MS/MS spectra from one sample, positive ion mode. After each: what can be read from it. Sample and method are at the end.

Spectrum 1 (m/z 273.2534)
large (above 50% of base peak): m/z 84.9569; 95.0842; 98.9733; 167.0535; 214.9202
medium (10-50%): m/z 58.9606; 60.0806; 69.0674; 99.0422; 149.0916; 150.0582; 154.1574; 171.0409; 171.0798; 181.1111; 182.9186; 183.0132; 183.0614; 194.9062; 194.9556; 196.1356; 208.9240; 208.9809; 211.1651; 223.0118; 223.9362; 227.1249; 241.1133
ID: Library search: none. Formula: undetermined. RT 799 s.

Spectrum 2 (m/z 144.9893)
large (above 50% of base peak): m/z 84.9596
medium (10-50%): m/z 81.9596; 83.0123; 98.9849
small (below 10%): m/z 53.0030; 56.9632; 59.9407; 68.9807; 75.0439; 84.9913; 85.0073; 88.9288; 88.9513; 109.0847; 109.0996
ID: Likely inorganic or metal-containing ion. (p = 0.80). RT 765 s.

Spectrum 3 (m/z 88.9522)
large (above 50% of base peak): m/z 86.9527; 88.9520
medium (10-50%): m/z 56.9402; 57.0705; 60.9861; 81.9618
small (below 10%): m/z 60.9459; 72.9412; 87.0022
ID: Likely inorganic or metal-containing ion. (p = 0.80). RT 848 s.

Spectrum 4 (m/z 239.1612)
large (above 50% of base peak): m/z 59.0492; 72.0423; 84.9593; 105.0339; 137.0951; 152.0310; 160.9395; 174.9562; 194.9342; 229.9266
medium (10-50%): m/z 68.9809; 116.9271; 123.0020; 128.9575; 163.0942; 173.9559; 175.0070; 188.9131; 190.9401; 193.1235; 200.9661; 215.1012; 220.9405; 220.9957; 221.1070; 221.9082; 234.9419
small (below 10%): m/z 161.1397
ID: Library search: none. Formula: undetermined. RT 776 s.

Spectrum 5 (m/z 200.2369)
large (above 50% of base peak): m/z 200.2375 [precursor]
medium (10-50%): m/z 57.0693 [C4H9+ (loss of C9H21N)]; 85.1028 [C6H13+ (loss of C7H17N)]; 136.9267
small (below 10%): m/z 72.0892; 84.9589; 100.1133; 121.0985; 124.0326; 125.9380; 143.9509; 144.0886; 147.1140; 152.9516; 154.0193; 155.9488; 158.0904; 165.0375; 181.9162; 190.2049
ID: Ion formula probably C13H30N+. Class: Organonitrogen compounds. (p = 0.79). RT 840 s.

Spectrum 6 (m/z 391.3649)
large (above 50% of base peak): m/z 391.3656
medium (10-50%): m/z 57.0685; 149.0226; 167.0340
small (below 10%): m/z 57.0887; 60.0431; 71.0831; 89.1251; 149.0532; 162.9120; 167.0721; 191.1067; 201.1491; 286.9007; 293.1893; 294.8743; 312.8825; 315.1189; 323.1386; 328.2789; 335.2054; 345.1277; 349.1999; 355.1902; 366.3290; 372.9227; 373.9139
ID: Ion formula probably C23H48N2NaO+. Another ion of the same compound would help confirm this. RT 846 s.

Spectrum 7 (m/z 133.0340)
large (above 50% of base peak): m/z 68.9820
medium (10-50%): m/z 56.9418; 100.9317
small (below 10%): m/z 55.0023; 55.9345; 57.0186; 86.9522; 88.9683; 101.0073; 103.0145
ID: Reads as magnesium adduct ion (MgC3H9O4+). (p = 0.74). RT 824 s.

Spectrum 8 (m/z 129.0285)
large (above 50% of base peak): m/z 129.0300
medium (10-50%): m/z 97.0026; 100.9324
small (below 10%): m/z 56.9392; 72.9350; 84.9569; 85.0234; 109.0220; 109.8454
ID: Likely inorganic or metal-containing ion. A better scan would help confirm this. (p = 0.75). RT 819 s.

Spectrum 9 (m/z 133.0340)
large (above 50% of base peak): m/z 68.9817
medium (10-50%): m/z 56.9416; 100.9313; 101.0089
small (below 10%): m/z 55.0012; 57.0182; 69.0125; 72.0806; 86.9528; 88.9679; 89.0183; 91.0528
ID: Reads as magnesium adduct ion (MgC3H9O4+). (p = 0.74). RT 792 s.

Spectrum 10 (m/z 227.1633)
large (above 50% of base peak): m/z 227.1621 [precursor]
medium (10-50%): m/z 135.1172 [C10H15+ (loss of C3H8O3)]; 194.9339; 209.1534 [C13H21O2+ (loss of H2O)]
small (below 10%): m/z 84.9368; 85.9036; 90.9751; 97.1009 [C7H13+ (loss of C6H10O3)]; 107.0841 [C8H11+ (loss of C5H12O3)]; 149.1303; 151.1476 [C11H19+ (loss of C2H4O3)]; 153.1245; 177.1234; 181.0815; 182.0050; 194.9610; 209.0105; 209.1060; 209.2347; 211.7952; 212.2158
ID: Ion C13H23O3+, likely [M+H]+ of C13H22O3; structure open. A better scan would help confirm this. (p = 0.76). RT 842 s.
Chance of each structure for C13H22O3 [M+H]+: Methyl dihydrojasmonate, CCCCCC1C(=O)CCC1CC(=O)OC, p=0.31; C=CCCC1(O)CCC(C(=O)OC)C1(C)C, p=0.05; none of these, p=0.64

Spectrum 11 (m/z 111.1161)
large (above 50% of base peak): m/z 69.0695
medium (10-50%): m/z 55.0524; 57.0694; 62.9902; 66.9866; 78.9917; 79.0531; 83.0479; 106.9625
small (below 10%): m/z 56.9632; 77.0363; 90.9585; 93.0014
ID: Ion formula probably C8H15+. Some main peaks are unassigned, so the spectrum may be mixed. RT 862 s.

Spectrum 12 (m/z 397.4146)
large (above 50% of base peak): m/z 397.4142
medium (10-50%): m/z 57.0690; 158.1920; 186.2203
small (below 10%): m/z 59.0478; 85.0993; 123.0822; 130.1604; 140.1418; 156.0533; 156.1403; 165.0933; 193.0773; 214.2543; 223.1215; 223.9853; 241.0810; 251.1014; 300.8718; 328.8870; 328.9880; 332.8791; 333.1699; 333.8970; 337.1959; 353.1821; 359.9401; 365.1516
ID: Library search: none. Tentative formulas, best first: C25H53N2O+, score 0.20. RT 778 s.

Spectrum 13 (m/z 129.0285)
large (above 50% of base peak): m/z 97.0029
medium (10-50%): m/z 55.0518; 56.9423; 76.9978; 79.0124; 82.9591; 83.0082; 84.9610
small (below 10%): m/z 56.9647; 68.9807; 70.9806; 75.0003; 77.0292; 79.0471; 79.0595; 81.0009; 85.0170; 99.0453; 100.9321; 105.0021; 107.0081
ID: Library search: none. Tentative formulas, best first: C4H5N2O3+, score 0.25. Mass differences fit CH4O to 97.0029. RT 851 s.

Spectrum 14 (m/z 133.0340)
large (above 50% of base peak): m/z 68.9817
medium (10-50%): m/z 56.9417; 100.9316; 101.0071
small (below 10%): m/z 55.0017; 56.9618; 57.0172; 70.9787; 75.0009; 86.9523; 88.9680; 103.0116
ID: Reads as magnesium adduct ion (MgC3H9O4+). (p = 0.74). RT 855 s.

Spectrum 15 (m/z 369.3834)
large (above 50% of base peak): m/z 369.3822 [precursor]
medium (10-50%): m/z 130.1588 [C8H20N+]; 214.2521 [C14H32N+ (loss of C9H17NO)]
small (below 10%): m/z 57.0683 [C4H9+]; 60.0795 [C3H10N+]; 61.0390; 71.0852 [C5H11+]; 83.0841 [C6H11+]; 84.9569; 85.1010 [C6H13+]; 88.9765; 214.9260; 297.7837; 320.0235; 337.1827
ID: [M+H]+ of C23H48N2O; a weak lead is 1-octyl-3-tetradecylurea, CCCCCCCCCCCCCCNC(=O)NCCCCCCCC or something close to it. (p = 0.52). RT 840 s.
Chance of each structure for C23H48N2O [M+H]+: 1-octyl-3-tetradecylurea, CCCCCCCCCCCCCCNC(=O)NCCCCCCCC, p=0.45; none of these, p=0.55

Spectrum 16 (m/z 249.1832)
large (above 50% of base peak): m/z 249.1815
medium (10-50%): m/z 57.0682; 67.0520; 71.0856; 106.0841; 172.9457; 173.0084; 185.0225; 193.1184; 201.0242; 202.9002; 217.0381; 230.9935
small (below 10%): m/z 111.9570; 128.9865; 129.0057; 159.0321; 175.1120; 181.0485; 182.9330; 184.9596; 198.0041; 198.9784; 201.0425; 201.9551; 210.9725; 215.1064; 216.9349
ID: The ion is C14H26NaO2+. Another ion of the same compound would help confirm this. RT 838 s.

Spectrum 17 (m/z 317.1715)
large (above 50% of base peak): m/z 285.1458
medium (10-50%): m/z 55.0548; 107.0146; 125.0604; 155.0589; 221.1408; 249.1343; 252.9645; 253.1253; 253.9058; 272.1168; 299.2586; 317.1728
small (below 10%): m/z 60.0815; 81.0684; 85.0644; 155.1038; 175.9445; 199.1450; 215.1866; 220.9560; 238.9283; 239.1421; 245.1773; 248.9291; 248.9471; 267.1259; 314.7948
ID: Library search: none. Formula: undetermined. Mass differences fit CH4O to 285.1458. RT 867 s.

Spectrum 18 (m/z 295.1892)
large (above 50% of base peak): m/z 193.1223 [C12H17O2+ (loss of C5H10O2)]; 221.1150 [C13H17O3+ (loss of C4H10O)]
medium (10-50%): m/z 55.0194 [C3H3O+]; 83.0866 [C6H11+]; 85.0278 [C4H5O2+]; 88.9753; 97.1037; 101.0209; 133.1018 [C10H13+ (loss of C7H14O4)]; 139.1115 [C9H15O+ (loss of C8H12O3)]; 149.0222 [C8H5O3+ (loss of C9H22O)]; 151.1083; 161.0952 [C11H13O+ (loss of C6H14O3)]; 172.1366; 175.1312 [C9H19O3+ (loss of C8H8O)]; 179.1035; 179.1463; 181.0966; 195.1729 [C13H23O+ (loss of C4H4O3)]; 226.9602; 230.8911; 239.1217; 244.9709; 249.0141; 258.9149; 262.9398; 267.1950 [C16H27O3+ (loss of CO)]
small (below 10%): m/z 230.9070
ID: Ion formula probably C17H27O4+. (p = 0.59). RT 839 s.

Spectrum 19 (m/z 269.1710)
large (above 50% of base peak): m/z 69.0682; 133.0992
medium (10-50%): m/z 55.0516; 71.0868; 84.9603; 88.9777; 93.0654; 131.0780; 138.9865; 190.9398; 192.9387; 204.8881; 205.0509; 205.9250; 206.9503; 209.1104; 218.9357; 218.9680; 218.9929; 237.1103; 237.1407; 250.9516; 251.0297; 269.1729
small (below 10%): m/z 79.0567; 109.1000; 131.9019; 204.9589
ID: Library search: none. Formula: undetermined. RT 826 s.

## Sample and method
Acquired on: 6545 Q-TOF LC/MS
Run details: run type: blank
Project: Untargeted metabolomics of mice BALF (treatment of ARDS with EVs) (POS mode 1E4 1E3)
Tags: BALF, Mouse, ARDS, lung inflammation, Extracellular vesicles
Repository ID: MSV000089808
